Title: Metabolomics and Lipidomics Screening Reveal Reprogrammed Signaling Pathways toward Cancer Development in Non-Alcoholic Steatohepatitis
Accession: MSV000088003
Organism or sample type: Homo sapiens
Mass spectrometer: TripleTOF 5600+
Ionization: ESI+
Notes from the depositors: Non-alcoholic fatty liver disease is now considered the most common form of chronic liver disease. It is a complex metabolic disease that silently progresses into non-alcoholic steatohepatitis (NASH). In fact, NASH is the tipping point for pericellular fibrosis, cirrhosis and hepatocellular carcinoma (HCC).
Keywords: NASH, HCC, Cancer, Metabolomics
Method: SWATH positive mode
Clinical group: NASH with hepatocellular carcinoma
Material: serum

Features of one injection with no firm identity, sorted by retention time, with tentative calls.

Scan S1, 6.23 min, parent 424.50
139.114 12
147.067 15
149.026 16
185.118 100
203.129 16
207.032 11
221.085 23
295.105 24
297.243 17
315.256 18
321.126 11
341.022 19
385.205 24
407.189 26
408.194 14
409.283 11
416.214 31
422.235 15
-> Reads as siloxane background ion. This scan alone may not settle the call. Confidence 0.93.

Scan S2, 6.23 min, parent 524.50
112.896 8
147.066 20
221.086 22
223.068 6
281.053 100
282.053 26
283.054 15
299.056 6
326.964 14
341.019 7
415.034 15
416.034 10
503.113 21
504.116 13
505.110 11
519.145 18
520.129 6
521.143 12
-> Reads as siloxane background ion. Confidence 0.95.

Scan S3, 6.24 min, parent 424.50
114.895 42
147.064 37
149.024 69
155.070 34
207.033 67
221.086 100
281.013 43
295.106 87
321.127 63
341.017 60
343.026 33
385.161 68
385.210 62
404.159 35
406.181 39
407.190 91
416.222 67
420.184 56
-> Reads as siloxane background ion. This scan alone may not settle the call. Confidence 0.93.

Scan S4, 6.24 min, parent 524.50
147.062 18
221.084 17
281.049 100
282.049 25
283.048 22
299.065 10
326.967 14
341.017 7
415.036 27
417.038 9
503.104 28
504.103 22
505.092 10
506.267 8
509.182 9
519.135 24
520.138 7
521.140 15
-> Reads as siloxane background ion. Confidence 0.95.

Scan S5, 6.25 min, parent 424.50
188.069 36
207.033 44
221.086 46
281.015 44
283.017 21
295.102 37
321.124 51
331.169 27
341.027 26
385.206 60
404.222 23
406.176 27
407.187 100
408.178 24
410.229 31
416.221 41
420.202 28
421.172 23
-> Reads as siloxane background ion. This scan alone may not settle the call. Confidence 0.93.

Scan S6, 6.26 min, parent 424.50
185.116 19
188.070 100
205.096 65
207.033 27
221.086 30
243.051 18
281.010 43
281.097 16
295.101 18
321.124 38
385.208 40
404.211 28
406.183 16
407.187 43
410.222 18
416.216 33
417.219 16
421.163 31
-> Reads as siloxane background ion. This scan alone may not settle the call. Confidence 0.93.

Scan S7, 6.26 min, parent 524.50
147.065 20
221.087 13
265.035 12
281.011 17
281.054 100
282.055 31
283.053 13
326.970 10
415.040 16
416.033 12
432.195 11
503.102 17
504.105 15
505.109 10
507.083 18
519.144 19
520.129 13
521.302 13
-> Reads as siloxane background ion. Confidence 0.95.

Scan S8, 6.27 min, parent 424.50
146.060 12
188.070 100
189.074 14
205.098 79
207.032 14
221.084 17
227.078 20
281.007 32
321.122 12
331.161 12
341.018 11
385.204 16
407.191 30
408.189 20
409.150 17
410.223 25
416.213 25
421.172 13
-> Reads as siloxane background ion. This scan alone may not settle the call. Confidence 0.93.

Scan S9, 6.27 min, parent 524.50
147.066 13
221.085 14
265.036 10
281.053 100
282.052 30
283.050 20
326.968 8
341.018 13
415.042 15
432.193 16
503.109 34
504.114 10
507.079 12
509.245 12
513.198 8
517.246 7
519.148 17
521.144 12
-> Reads as siloxane background ion. This scan alone may not settle the call. Confidence 0.93.

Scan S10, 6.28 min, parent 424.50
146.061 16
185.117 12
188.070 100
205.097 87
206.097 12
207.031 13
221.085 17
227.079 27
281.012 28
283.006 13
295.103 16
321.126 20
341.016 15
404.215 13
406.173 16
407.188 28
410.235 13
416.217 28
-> Reads as siloxane background ion. This scan alone may not settle the call. Confidence 0.93.

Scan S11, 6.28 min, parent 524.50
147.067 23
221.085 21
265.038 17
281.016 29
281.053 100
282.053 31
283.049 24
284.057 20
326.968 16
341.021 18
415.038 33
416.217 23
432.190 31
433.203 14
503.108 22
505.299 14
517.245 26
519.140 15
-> Reads as siloxane background ion. This scan alone may not settle the call. Confidence 0.93.

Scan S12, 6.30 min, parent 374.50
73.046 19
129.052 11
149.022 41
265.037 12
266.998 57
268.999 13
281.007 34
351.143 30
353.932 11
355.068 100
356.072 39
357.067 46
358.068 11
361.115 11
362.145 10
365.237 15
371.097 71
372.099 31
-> Reads as siloxane background ion. Confidence 0.95.

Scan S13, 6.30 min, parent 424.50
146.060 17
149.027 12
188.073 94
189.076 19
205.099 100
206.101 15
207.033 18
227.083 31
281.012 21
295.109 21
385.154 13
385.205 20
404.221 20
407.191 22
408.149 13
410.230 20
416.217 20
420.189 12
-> Reads as siloxane background ion. This scan alone may not settle the call. Confidence 0.93.

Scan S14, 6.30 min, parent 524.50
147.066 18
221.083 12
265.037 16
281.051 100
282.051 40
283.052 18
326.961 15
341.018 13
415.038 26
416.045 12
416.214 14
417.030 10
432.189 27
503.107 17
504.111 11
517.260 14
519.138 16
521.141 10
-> Reads as siloxane background ion. Confidence 0.95.

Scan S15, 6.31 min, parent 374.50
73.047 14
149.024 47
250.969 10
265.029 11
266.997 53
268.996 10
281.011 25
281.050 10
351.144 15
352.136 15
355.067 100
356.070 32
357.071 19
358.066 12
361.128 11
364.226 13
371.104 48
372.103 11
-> Reads as siloxane background ion. Confidence 0.95.

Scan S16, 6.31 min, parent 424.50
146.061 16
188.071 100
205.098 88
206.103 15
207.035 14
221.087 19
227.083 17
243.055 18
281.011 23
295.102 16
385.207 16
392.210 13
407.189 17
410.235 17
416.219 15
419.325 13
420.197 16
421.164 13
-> Reads as siloxane background ion. This scan alone may not settle the call. Confidence 0.93.

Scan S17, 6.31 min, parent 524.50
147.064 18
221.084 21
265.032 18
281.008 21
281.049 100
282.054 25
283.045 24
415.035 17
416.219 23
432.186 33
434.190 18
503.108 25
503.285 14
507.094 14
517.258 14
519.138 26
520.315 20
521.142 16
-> Reads as siloxane background ion. This scan alone may not settle the call. Confidence 0.93.

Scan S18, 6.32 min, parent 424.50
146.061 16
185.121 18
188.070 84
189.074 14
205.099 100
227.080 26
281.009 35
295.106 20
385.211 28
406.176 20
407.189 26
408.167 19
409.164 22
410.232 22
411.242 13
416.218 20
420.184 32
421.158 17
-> Reads as siloxane background ion. This scan alone may not settle the call. Confidence 0.93.

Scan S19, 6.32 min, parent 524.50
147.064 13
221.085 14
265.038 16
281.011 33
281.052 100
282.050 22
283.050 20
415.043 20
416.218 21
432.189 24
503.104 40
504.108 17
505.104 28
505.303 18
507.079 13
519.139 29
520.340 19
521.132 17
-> Reads as siloxane background ion. This scan alone may not settle the call. Confidence 0.93.

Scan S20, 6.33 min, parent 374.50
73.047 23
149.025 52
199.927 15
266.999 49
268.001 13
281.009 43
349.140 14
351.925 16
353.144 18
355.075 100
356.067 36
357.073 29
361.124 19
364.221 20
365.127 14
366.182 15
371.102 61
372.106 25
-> Reads as siloxane background ion. This scan alone may not settle the call. Confidence 0.93.

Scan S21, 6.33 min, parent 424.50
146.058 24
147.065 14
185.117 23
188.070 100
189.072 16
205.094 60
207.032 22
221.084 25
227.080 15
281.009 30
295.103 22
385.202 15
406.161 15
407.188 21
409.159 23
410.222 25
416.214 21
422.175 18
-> Reads as siloxane background ion. This scan alone may not settle the call. Confidence 0.93.

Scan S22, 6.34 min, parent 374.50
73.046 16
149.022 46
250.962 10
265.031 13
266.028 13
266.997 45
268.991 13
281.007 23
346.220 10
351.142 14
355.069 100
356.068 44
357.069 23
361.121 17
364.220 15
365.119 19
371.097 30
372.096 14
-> Reads as siloxane background ion. Confidence 0.95.

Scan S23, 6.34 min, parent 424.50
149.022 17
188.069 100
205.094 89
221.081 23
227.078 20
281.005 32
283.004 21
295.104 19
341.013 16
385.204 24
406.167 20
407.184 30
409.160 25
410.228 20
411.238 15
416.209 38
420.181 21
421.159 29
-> Reads as siloxane background ion. This scan alone may not settle the call. Confidence 0.93.

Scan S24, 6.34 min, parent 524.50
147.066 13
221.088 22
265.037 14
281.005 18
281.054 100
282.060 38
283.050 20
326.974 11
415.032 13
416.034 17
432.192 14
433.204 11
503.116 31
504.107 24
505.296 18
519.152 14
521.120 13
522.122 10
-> Reads as siloxane background ion. This scan alone may not settle the call. Confidence 0.93.

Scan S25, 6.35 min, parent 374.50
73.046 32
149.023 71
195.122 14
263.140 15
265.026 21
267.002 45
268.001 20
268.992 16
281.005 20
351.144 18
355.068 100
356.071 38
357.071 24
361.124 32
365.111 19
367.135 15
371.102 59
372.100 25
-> Reads as siloxane background ion. Confidence 0.95.
